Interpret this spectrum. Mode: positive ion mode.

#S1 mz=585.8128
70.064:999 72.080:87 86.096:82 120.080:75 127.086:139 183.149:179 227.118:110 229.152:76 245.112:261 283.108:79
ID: By mass alone: 127.086 C6H11N2O+. No formula scored well. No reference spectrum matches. Elutes at 632 s.

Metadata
Sample origin: Pseudomonas aeruginosa
Mass spectrometer: timsTOF Pro
Preparation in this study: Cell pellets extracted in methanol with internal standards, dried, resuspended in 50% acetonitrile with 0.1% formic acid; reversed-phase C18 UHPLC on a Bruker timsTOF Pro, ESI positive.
This injection: strain: isolate MHH17546; time: grown to OD600 about 2; extract: methanol; method: reversed-phase C18 LC-MS, ESI positive, timsTOF Pro; medium: LB medium; material: bacterial cell pellet
Study: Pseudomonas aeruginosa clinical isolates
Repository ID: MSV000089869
